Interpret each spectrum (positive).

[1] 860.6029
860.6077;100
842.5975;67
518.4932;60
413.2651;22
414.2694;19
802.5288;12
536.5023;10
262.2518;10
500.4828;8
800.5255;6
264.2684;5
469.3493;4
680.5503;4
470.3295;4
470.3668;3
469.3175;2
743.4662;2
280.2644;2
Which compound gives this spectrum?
A weak lead: Hex2Cer 34:2;O2, C46H85NO13, [M+H]+. It comes off at 5.4 min.
Assigned peaks: 860.6077: C46H86NO13+ precursor; 842.5975: C46H84NO12+ (H2O lost); 802.5288: C42H76NO13+ (C4H10 lost); 680.5503: C40H74NO7+; 536.5023: C34H66NO3+; 518.4932: C34H64NO2+; 500.4828: C34H62NO+; 470.3295: C29H44NO4+; 469.3493: C34H45O+; 414.2694: C18H40NO9+; 264.2684: C18H34N+; 262.2518: C18H32N+

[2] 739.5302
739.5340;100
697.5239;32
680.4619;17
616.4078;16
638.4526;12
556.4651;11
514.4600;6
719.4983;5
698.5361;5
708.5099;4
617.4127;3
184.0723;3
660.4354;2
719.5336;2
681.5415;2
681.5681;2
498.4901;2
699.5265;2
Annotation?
Probably SM 34:2;O3, C39H77N2O7P, as [M+Na]+. A better scan would help confirm this. It comes off at 5.0 min.
Assigned peaks: 739.5340: C39H77N2NaO7P+ precursor; 697.5239: C37H75N2NaO6P+ (C2H2O lost); 680.4619: C36H68NNaO7P+ (C3H9N lost); 498.4901: C31H64NO3+

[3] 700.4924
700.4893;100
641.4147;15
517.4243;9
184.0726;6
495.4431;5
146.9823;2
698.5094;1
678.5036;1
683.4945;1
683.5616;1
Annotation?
A weak lead: PC 28:0, C36H72NO8P, [M+Na]+. It comes off at 5.2 min.
Assigned peaks: 700.4893: C36H72NNaO8P+ precursor; 641.4147: C33H63NaO8P+ (C3H9N lost); 495.4431: C31H59O4+; 146.9823: C2H5NaO4P+

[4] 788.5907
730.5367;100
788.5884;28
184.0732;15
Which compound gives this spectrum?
Ion formula probably C42H83N3O8P+. It comes off at 5.6 min.
Assigned peaks: 788.5884: C42H83N3O8P+ precursor; 730.5367: C40H77NO8P+ (C2H6N2 lost); 184.0732: C5H15NO4P+
Ranked candidates for C42H82N3O8P [M+H]+: CCCCCCCCCCCCCCCC(=O)OCC(COP(=O)([O-])OCC[N+](C)(C)C)OC(=O)CCCCCCCCCCCCC1(CCCC)N=N1 (14%); CCCCCCCCCCCCCCCCCC(=O)OCC(COP(=O)([O-])OCC[N+](C)(C)C)OC(=O)CCCCCCCCCCC1(CCCC)N=N1 (5%); CCCCCCCCCCCCCCCCCC(=O)OCC(COP(=O)([O-])OCC[N+](C)(C)C)OC(=O)CCCCC1(CCCCCCCCCC)N=N1 (3%); other (78%)

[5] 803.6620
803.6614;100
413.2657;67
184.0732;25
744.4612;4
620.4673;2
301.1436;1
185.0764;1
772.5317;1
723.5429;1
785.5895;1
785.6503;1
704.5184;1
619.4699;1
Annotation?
Ion formula probably C45H92N2O7P+. It comes off at 5.3 min.

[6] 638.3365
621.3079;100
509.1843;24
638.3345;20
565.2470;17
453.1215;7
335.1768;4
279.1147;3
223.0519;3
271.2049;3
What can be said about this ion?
Ion formula probably C33H54NO7P2+. It comes off at 4.7 min.
Assigned peaks: 638.3345: C33H54NO7P2+ precursor; 621.3079: C33H51O7P2+ (NH3 lost); 565.2470: C29H43O7P2+ (C4H11N lost); 509.1843: C25H35O7P2+; 453.1215: C21H27O7P2+
Ranked candidates for C33H50O7P2 [M+NH4]+: CC(C)(C)c1ccc(OP2OCC3(CO2)COP(=O)(Oc2ccc(C(C)(C)C)cc2C(C)(C)C)OC3)c(C(C)(C)C)c1 (39%); other (61%)

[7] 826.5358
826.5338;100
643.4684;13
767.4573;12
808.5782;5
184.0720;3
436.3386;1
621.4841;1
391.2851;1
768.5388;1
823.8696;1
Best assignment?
Likely formula C46H78NO8P ([M+Na]+, ion C46H78NNaO8P+). It comes off at 5.4 min.

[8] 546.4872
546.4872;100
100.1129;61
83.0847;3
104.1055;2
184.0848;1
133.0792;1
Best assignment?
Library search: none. Tentative formulas, best first: C35H64NO3+ 0.71. Top candidate: [M+H]+ of C35H63NO3. Under C35H64NO3+: fragment formulas: 100.1129 C6H14N+, 83.0847 C6H11+. It comes off at 5.5 min.

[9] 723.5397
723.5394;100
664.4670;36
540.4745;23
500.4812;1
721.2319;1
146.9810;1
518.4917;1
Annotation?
A weak lead: SM 34:2;O2, C39H77N2O6P, [M+Na]+. It comes off at 5.2 min.
Assigned peaks: 723.5394: C39H77N2NaO6P+ precursor; 664.4670: C36H68NNaO6P+ (C3H9N lost); 540.4745: C34H63NNaO2+

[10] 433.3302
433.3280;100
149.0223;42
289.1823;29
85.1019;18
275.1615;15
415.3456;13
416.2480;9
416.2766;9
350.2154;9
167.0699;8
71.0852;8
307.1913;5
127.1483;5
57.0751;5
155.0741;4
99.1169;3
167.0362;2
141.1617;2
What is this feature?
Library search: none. Formula: undetermined. By mass alone: 127.1483 C9H19+, 99.1169 C7H15+, 85.1019 C6H13+, 71.0852 C5H11+. It comes off at 5.0 min.

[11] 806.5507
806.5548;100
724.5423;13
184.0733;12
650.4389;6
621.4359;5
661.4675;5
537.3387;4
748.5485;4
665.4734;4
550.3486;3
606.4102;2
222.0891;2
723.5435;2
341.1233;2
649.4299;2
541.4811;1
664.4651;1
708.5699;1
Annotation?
Ion formula probably C42H81NO11P+. It comes off at 5.2 min.
Assigned peaks: 806.5548: C42H81NO11P+ precursor; 748.5485: C40H79NO9P+ (C2H2O2 lost); 665.4734: C35H70O9P+; 650.4389: C33H65NO9P+; 606.4102: C31H61NO8P+; 550.3486: C27H53NO8P+; 541.4811: C33H65O5+; 341.1233: C16H21O8+; 222.0891: C8H17NO4P+; 184.0733: C5H15NO4P+

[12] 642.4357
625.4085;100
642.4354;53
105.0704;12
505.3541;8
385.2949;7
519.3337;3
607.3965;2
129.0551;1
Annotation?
Ion formula probably C38H60NO7+. It comes off at 4.9 min.
Assigned peaks: 642.4354: C38H60NO7+ precursor; 625.4085: C38H57O7+ (NH3 lost); 505.3541: C30H49O6+; 385.2949: C22H41O5+; 105.0704: C8H9+
Ranked candidates for C38H56O7 [M+NH4]+: CCCCCCCCCCCCCCCC(=O)OCC(O)C1OC(c2ccc(C)cc2)OC2COC(c3ccc(C)cc3)OC21 (in silico) (10%); other (90%)

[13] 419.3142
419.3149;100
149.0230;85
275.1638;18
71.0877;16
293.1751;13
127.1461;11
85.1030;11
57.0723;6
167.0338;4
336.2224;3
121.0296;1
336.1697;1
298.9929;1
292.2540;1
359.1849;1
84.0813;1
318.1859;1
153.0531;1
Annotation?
Likely formula C26H42O4 ([M+H]+, ion C26H43O4+). A better scan would help confirm this. It comes off at 4.7 min.
Assigned peaks: 419.3149: C26H43O4+ precursor; 293.1751: C17H25O4+; 275.1638: C17H23O3+; 167.0338: C8H7O4+; 149.0230: C8H5O3+
Ranked candidates for C26H42O4 [M+H]+: Bis(3,5,5-trimethylhexyl) phthalate, CC(CCOC(=O)c1ccccc1C(=O)OCCC(C)CC(C)(C)C)CC(C)(C)C (8%); bis(4,5-dimethylheptyl) benzene-1,2-dicarboxylate, CCC(C)C(C)CCCOC(=O)c1ccccc1C(=O)OCCCC(C)C(C)CC (4%); bis(4,6-dimethylheptyl) benzene-1,2-dicarboxylate, CC(C)CC(C)CCCOC(=O)c1ccccc1C(=O)OCCCC(C)CC(C)C (3%); bis(4,5,5-trimethylhexyl) benzene-1,2-dicarboxylate, CC(CCCOC(=O)c1ccccc1C(=O)OCCCC(C)C(C)(C)C)C(C)(C)C (3%); other (82%)

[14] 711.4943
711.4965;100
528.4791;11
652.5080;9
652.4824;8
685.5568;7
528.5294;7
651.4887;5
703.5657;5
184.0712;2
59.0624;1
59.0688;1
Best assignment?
Ion formula probably C42H67N2O7+. This ion alone may not settle the call. It comes off at 5.7 min.

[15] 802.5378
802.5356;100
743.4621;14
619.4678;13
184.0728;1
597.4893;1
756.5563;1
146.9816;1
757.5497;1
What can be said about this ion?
Probably PC 36:5, C44H78NO8P, as [M+Na]+. It comes off at 5.7 min.
Assigned peaks: 802.5356: C44H78NNaO8P+ precursor; 743.4621: C41H69NaO8P+ (C3H9N lost)

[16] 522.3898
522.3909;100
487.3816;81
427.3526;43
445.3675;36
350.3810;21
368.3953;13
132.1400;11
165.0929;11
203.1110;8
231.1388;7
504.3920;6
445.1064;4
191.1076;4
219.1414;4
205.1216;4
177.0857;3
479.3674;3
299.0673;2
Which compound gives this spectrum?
A weak lead: LPE O-22:1, C27H56NO6P, [M+H]+. A better scan would help confirm this. It comes off at 4.7 min.
Assigned peaks: 522.3909: C27H57NO6P+ precursor; 350.3810: C24H48N+; 231.1388: C15H19O2+; 205.1216: C13H17O2+; 191.1076: C12H15O2+

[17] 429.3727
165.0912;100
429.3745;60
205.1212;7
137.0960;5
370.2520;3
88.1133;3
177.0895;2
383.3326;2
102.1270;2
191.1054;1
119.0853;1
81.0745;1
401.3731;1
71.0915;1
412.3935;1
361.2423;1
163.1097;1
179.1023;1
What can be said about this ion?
Composition C29H49O2+; not identified further. A better scan would help confirm this. It comes off at 5.2 min.
Assigned peaks: 429.3745: C29H49O2+ precursor; 165.0912: C10H13O2+; 137.0960: C9H13O+

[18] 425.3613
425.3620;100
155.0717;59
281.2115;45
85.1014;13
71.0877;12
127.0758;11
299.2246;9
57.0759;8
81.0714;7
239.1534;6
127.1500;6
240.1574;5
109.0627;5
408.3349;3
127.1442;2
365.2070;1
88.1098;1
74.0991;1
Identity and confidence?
Ion formula probably C26H49O4+. The call may need more than this one scan. It comes off at 5.7 min.

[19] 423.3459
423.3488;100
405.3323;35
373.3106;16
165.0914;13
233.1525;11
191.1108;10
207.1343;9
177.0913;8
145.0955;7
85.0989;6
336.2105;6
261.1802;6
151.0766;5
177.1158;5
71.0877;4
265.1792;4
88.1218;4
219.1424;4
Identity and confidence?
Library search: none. Formula: undetermined. By mass alone: 151.0766 C9H11O2+. It comes off at 4.9 min.

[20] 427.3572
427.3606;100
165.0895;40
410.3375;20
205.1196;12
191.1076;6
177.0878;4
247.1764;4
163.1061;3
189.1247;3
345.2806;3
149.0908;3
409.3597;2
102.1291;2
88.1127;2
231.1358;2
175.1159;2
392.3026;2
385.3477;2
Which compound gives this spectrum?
Ion formula probably C29H47O2+. A better scan would help confirm this. It comes off at 4.8 min.

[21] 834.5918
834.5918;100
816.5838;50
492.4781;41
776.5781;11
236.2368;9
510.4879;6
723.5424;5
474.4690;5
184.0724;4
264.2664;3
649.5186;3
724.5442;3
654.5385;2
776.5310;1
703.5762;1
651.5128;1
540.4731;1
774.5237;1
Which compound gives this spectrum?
A weak lead: Hex2Cer 32:1;O2, C44H83NO13, [M+H]+. It comes off at 5.2 min.
Assigned peaks: 834.5918: C44H84NO13+ precursor; 816.5838: C44H82NO12+ (H2O lost); 723.5424: C42H75O9+; 510.4879: C32H64NO3+; 492.4781: C32H62NO2+; 474.4690: C32H60NO+; 236.2368: C16H30N+

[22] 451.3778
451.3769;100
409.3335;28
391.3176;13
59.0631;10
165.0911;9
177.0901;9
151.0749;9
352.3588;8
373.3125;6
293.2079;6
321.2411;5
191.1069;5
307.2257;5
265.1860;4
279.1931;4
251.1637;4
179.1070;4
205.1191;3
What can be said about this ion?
Ion formula probably C28H51O4+. A better scan would help confirm this. It comes off at 5.5 min.
Assigned peaks: 451.3769: C28H51O4+ precursor; 409.3335: C25H45O4+ (C3H6 lost); 373.3125: C25H41O2+ (C3H10O2 lost); 321.2411: C20H33O3+; 307.2257: C19H31O3+; 251.1637: C15H23O3+; 191.1069: C12H15O2+; 179.1070: C11H15O2+; 177.0901: C11H13O2+; 165.0911: C10H13O2+; 151.0749: C9H11O2+

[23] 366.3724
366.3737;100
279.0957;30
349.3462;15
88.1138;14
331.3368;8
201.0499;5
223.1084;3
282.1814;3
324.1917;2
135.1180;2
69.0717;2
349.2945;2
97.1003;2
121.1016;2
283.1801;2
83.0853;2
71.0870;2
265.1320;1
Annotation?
Ion formula probably C24H48NO+. It comes off at 5.4 min.

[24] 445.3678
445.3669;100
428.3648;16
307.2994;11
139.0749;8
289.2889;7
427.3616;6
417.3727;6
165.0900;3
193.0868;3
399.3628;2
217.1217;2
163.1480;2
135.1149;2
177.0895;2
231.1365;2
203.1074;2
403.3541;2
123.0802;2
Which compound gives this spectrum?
Ion formula probably C29H49O3+. It comes off at 4.9 min.
Assigned peaks: 445.3669: C29H49O3+ precursor; 428.3648: C29H48O2+•; 417.3727: C28H49O2+ (CO lost); 399.3628: C28H47O+ (CH2O2 lost); 307.2994: C21H39O+; 289.2889: C21H37+; 217.1217: C14H17O2+; 203.1074: C13H15O2+; 193.0868: C11H13O3+; 163.1480: C12H19+; 139.0749: C8H11O2+; 123.0802: C8H11O+
Ranked candidates for C29H48O3 [M+H]+: Cc1c(C)c2c(c(C)c1O)CC(=O)C(C)(CCCC(C)CCCC(C)CCCC(C)C)O2 (7%); Cc1c(C)c2c(c(C=O)c1O)CCC(C)(CCCC(C)CCCC(C)CCCC(C)C)O2 (6%); Cc1c(C)c2c(c(C)c1O)C(=O)CC(C)(CCCC(C)CCCC(C)CCCC(C)C)O2 (4%); other (83%)

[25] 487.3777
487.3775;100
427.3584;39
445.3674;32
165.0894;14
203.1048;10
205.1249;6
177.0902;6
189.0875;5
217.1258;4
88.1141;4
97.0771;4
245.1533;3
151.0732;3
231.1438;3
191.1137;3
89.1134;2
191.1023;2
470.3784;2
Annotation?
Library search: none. Formula: undetermined. Mass differences fit C2H2O to 445.3674, C2H4O2 to 427.3584. By mass alone: 97.0771 C5H9N2+. It comes off at 4.8 min.

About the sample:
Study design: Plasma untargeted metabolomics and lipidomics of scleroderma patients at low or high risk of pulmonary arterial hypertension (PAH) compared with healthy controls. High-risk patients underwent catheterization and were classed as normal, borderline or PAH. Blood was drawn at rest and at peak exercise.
Run type: pooled QC
Method: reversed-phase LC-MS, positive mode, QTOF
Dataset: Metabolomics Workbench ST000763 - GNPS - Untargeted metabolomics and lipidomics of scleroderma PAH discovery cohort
